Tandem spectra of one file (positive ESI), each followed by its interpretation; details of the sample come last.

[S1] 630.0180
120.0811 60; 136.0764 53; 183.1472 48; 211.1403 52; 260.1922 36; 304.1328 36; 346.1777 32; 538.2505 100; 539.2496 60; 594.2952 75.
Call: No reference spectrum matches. No confident formula. Fragments with one fitting formula: 136.0764 C8H10NO+, 120.0811 C8H10N+. Possible markers: 136.0764 (tyrosine immonium), 120.0811 (phenylalanine immonium). Retention 397 s.

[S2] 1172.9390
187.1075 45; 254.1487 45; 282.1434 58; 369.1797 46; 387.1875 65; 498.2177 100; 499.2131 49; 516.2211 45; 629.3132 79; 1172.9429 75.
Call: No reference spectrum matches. No confident formula. Retention 413 s.

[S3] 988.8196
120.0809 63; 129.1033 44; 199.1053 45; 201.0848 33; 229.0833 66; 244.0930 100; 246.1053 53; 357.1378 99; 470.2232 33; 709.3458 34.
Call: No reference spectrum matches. No confident formula. Fragments with one fitting formula: 129.1033 C6H13N2O+, 120.0809 C8H10N+. Possible markers: 120.0809 (phenylalanine immonium). Retention 421 s.

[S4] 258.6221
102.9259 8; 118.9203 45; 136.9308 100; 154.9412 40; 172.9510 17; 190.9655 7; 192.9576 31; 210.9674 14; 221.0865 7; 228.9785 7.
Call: Reads as inorganic or metal-containing ion. Retention 506 s.

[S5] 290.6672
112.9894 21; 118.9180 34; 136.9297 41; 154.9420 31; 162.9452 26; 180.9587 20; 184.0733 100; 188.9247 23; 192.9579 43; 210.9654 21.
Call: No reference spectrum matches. No confident formula. Retention 565 s.

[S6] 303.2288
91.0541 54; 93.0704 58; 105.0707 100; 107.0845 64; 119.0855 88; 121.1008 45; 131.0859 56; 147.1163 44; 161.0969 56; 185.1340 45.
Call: Tentatively the lipid FA 18:2 (C18H32O2, [M+Na]+). Another ion of the same compound would help confirm this. Retention 655 s.
Annotated peaks: 147.1163 C11H15+ loss of C7H17NaO2; 131.0859 C10H11+ loss of C8H21NaO2; 121.1008 C9H13+ loss of C9H19NaO2; 119.0855 C9H11+ loss of C9H21NaO2; 107.0845 C8H11+ loss of C10H21NaO2; 105.0707 C8H9+ loss of C10H23NaO2; 93.0704 C7H9+; 91.0541 C7H7+

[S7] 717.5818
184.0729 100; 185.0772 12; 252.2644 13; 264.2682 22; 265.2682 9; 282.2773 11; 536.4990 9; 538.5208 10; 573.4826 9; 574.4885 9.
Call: Likely the lipid SM 35:1;O2 (C40H81N2O6P, [M+H]+). This scan alone may not settle the call. Retention 774 s.
Annotated peaks: 538.5208 C34H68NO3+ loss of C6H14NO3P; 282.2773 C18H36NO+; 264.2682 C18H34N+; 184.0729 C5H15NO4P+

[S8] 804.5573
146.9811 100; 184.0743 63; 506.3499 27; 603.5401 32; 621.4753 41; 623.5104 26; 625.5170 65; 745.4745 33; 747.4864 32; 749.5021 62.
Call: Tentatively the lipid PC 36:4 (C44H80NO8P, [M+Na]+). Another ion of the same compound would help confirm this. Retention 845 s.
Annotated peaks: 749.5021 C41H75NaO8P+ loss of C3H5N; 747.4864 C41H73NaO8P+ loss of C3H7N; 745.4745 C41H71NaO8P+ loss of C3H9N; 146.9811 C2H5NaO4P+

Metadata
Species: Mus musculus
Instrument: maXis
Preparation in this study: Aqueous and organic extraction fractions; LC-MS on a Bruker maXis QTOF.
Extract: aqueous
Study: Mouse dataset
Keywords: Mouse
